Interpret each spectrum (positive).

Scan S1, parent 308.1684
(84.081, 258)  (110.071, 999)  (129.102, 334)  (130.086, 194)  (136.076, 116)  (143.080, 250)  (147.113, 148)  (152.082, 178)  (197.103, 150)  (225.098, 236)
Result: Low-mass fragments fit 84.081 C5H10N+. Possible markers: 84.081 (lysine or pipecolate immonium). Formula: undetermined. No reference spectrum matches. RT 0.3 min.

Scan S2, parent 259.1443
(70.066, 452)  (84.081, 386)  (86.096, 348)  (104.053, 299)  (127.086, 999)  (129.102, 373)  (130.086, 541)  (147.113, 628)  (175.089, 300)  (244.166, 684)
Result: Low-mass fragments fit 86.096 C5H12N+, 84.081 C5H10N+, 70.066 C4H8N+. Possible markers: 86.096 (leucine or isoleucine immonium), 84.081 (lysine or pipecolate immonium), 70.066 (proline immonium). Formula: undetermined. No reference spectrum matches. RT 0.4 min.

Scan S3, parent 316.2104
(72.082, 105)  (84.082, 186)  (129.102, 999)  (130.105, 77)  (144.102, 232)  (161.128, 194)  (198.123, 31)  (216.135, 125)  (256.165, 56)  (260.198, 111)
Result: Low-mass fragments fit 84.082 C5H10N+, 72.082 C4H10N+. Possible markers: 84.082 (lysine or pipecolate immonium). Formula: undetermined. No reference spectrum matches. RT 0.4 min.

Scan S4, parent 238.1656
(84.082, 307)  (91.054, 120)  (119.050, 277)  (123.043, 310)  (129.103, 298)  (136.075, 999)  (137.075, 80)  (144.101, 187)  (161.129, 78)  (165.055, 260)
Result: Low-mass fragments fit 84.082 C5H10N+. Possible markers: 84.082 (lysine or pipecolate immonium). Formula: undetermined. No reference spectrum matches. RT 0.4 min.

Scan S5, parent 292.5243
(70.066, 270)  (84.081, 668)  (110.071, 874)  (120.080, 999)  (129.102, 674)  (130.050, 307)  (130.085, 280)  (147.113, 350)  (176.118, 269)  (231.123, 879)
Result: Low-mass fragments fit 84.081 C5H10N+, 70.066 C4H8N+. Possible markers: 84.081 (lysine or pipecolate immonium), 70.066 (proline immonium). Formula: undetermined. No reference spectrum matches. RT 0.5 min.

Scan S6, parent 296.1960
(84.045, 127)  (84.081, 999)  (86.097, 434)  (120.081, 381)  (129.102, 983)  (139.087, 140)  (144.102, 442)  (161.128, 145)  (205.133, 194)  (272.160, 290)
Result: Mass differences fit C3H9NO2 to 205.133. Low-mass fragments fit 86.097 C5H12N+, 84.081 C5H10N+, 84.045 C4H6NO+. Possible markers: 86.097 (leucine or isoleucine immonium), 84.081 (lysine or pipecolate immonium). Tentative formulas, best first: C15H26N3O3+ 0.47. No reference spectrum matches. RT 0.5 min.

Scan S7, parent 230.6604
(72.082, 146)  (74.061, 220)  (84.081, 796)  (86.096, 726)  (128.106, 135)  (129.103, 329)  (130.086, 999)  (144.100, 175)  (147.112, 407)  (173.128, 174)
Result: Formula: undetermined. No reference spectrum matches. RT 0.5 min.

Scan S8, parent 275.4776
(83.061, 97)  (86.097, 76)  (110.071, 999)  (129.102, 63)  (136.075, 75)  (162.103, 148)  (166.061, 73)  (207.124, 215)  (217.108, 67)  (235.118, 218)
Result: Formula: undetermined. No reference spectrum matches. RT 0.7 min.

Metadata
Sample origin: Mus musculus
Instrument: impact
Method: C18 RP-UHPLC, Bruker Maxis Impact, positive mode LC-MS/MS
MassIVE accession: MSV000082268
